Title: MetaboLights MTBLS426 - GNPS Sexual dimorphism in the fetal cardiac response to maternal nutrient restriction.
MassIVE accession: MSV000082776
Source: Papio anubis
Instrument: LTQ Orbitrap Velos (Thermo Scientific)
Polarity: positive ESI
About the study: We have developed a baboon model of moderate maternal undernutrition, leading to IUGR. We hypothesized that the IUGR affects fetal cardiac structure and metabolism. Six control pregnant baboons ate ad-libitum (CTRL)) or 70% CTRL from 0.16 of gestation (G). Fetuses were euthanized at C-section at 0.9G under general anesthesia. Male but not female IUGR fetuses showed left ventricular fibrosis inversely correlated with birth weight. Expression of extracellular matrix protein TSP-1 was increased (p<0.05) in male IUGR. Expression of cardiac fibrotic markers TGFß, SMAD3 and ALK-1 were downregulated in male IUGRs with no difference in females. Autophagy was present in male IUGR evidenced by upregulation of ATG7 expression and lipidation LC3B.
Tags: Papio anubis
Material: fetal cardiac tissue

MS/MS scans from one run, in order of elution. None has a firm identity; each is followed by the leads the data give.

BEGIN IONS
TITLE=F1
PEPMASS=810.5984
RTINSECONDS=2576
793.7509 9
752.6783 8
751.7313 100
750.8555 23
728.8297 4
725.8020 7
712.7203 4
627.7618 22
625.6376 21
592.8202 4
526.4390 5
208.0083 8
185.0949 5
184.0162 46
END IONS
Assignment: Best ion formula, uncertain: C46H85NO8P+. Some main peaks are unassigned, so the spectrum may be mixed.

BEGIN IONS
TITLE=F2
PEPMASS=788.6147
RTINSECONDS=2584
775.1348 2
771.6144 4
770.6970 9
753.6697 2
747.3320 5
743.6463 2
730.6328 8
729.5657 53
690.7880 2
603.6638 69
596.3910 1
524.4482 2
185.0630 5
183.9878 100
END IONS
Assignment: Best ion formula, uncertain: C44H87NO8P+. Confidence 0.77.

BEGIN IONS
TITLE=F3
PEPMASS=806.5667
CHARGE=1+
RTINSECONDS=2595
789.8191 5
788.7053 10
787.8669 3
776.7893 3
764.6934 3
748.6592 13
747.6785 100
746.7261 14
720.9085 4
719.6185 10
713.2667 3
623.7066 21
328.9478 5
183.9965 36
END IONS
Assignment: Best ion formula, uncertain: C46H81NO8P+. Some main peaks are unassigned, so the spectrum may be mixed.

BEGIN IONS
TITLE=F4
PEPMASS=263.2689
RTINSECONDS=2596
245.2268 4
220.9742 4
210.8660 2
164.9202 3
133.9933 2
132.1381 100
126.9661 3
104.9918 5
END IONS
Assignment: Best ion formula, uncertain: C14H35N2O2+. Confidence 0.74.
Peak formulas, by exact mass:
- 132.1381 = C7H18NO+

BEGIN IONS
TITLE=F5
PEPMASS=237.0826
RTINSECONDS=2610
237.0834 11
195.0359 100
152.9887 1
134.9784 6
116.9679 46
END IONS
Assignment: Probably not a sample metabolite as such: calcium adduct ion, CaC8H21O3S+. Confidence 0.93.

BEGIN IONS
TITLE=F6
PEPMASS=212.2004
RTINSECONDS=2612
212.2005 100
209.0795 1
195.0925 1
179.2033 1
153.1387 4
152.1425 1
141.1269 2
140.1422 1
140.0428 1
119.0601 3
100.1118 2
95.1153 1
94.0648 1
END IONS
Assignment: Best ion formula, uncertain: C13H26NO+. The call may need more than this one scan.

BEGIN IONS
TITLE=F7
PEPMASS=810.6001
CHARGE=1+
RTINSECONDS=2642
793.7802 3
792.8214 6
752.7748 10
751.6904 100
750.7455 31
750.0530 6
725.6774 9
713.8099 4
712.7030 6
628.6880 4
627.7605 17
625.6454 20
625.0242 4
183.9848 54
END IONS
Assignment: Best ion formula, uncertain: C46H85NO8P+. Some main peaks are unassigned, so the spectrum may be mixed.

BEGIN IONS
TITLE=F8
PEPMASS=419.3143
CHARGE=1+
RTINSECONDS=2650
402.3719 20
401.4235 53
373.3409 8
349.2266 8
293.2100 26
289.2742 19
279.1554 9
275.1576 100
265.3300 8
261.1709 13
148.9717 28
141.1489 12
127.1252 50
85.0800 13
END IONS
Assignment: Best ion formula, uncertain: C26H43O4+. Some main peaks are unassigned, so the spectrum may be mixed.

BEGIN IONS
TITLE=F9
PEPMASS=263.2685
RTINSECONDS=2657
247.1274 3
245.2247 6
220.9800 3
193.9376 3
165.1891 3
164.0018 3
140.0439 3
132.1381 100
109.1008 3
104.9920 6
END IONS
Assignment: Best ion formula, uncertain: C14H35N2O2+. Confidence 0.74.
Peak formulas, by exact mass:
- 132.1381 = C7H18NO+

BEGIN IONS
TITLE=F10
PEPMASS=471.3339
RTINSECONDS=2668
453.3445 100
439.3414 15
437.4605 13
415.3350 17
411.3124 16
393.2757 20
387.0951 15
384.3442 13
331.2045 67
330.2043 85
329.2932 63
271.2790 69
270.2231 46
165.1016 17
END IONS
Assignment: Neutral losses: C2H4O2 to 411.3124. No confident formula. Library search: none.

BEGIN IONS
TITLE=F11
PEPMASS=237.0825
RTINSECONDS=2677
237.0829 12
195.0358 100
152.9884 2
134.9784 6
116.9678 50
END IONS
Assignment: Probably not a sample metabolite as such: calcium adduct ion, CaC8H21O3S+. Confidence 0.93.

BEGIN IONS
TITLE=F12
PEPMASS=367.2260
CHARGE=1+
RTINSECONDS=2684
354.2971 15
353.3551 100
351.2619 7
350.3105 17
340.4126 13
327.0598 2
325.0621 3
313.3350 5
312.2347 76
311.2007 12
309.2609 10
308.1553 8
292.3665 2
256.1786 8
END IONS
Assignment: The ion is C24H31O3+. This scan alone may not settle the call. Some main peaks are unassigned, so the spectrum may be mixed.

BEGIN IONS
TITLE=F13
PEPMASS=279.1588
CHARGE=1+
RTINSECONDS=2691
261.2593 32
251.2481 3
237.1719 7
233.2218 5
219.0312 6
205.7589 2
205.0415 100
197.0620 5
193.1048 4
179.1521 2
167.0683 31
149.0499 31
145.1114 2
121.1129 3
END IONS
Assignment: The ion is C16H23O4+. This scan alone may not settle the call. Some main peaks are unassigned, so the spectrum may be mixed.

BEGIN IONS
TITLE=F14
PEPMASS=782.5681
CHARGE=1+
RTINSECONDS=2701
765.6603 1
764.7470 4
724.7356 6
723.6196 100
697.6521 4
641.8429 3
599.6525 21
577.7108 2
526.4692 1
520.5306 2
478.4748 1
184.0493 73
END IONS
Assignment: Best ion formula, uncertain: C44H81NO8P+. Some main peaks are unassigned, so the spectrum may be mixed.

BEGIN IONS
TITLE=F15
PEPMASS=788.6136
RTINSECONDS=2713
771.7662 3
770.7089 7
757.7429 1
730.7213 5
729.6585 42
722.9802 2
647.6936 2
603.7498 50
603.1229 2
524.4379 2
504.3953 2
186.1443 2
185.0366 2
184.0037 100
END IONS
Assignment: Best ion formula, uncertain: C44H87NO8P+.

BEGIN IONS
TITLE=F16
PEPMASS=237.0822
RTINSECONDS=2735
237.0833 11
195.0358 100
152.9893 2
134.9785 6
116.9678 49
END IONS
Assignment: Probably not a sample metabolite as such: calcium adduct ion, CaC8H21O3S+. Confidence 0.93.

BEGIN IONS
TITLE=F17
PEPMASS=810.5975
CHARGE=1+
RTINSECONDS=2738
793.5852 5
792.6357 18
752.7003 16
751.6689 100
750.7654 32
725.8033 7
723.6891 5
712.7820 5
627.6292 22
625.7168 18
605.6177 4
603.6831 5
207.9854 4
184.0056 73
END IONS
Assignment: Best ion formula, uncertain: C46H85NO8P+. Some main peaks are unassigned, so the spectrum may be mixed.

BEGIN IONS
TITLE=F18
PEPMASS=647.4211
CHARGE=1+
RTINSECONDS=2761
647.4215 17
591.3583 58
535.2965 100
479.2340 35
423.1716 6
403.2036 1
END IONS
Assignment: Neutral losses: C4H8 to 591.3583. Ranked ion formulas (unconfirmed): C30H63O14+, score 0.61. The first would be C30H62O14 as [M+H]+. Assuming C30H63O14+: peaks explained: 591.3583 C26H55O14+, 535.2965 C22H47O14+, 479.2340 C18H39O14+, 423.1716 C14H31O14+. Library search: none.

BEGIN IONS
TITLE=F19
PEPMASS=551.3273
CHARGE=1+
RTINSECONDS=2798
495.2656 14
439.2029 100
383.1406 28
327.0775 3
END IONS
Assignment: Tentatively bis(2,4-ditert-butylphenyl) phenyl phosphate, CC(C)(C)c1ccc(OP(=O)(Oc2ccccc2)Oc2ccc(C(C)(C)C)cc2C(C)(C)C)c(C(C)(C)C)c1 or a related isomer (C34H47O4P, [M+H]+). Class: Organic phosphoric acids and derivatives. Confidence 0.52.
Chance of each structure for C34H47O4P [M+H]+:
- bis(2,4-ditert-butylphenyl) phenyl phosphate, CC(C)(C)c1ccc(OP(=O)(Oc2ccccc2)Oc2ccc(C(C)(C)C)cc2C(C)(C)C)c(C(C)(C)C)c1, p=34%
- other, p=66%
Peak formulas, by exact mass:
- 383.1406 = C22H24O4P+
- 439.2029 = C26H32O4P+
- 495.2656 = C30H40O4P+

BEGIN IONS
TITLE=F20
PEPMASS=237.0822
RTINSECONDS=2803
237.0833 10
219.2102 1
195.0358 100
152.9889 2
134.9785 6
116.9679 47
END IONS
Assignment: Probably not a sample metabolite as such: calcium adduct ion, CaC8H21O3S+. Confidence 0.93.

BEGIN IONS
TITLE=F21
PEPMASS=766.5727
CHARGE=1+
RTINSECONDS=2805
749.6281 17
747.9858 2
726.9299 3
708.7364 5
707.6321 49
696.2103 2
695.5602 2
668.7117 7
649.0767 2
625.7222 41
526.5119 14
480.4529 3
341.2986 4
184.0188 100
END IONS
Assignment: Best ion formula, uncertain: C44H81NO7P+. Some main peaks are unassigned, so the spectrum may be mixed.

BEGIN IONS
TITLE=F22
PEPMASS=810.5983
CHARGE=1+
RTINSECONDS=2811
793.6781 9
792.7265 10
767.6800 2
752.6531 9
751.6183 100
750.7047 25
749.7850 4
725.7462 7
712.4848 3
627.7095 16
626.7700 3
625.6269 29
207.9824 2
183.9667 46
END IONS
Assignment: Best ion formula, uncertain: C46H85NO8P+. Some main peaks are unassigned, so the spectrum may be mixed.

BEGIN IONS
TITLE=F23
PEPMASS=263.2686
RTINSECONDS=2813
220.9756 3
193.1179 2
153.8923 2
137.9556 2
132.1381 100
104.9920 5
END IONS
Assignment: Best ion formula, uncertain: C14H35N2O2+. Confidence 0.74.
Peak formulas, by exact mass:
- 132.1381 = C7H18NO+

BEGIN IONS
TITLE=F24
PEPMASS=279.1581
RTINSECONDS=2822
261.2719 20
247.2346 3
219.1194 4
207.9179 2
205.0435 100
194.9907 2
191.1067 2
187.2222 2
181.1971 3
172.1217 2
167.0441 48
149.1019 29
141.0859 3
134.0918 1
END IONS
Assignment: The ion is C16H23O4+. This scan alone may not settle the call. Some main peaks are unassigned, so the spectrum may be mixed.

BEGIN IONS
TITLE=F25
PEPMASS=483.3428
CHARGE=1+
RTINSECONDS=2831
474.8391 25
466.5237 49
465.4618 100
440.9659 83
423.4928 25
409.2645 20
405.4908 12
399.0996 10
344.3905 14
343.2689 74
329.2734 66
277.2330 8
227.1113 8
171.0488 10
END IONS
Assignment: The ion is C29H48NaO4+. This scan alone may not settle the call.

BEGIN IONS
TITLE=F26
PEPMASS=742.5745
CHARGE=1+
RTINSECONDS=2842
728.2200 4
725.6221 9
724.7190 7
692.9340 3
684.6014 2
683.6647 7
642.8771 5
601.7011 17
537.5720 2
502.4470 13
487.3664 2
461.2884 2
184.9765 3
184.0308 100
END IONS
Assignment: A weak lead: PC O-34:3, C42H80NO7P, [M+H]+. Confidence 0.58.

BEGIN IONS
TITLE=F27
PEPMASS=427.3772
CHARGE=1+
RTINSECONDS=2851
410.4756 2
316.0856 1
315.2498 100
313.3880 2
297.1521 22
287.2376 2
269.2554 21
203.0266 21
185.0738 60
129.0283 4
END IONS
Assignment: The ion is C26H51O4+. This scan alone may not settle the call. Some main peaks are unassigned, so the spectrum may be mixed.

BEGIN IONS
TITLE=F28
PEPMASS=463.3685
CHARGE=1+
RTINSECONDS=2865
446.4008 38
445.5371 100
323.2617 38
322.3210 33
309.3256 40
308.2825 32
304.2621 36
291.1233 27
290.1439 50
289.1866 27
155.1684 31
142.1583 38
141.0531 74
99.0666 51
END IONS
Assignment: By mass alone: 142.1583 C9H20N+. No confident formula. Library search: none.

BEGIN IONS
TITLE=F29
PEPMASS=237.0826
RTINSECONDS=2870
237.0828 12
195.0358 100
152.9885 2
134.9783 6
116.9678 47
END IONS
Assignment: Probably not a sample metabolite as such: calcium adduct ion, CaC8H21O3S+. Confidence 0.93.
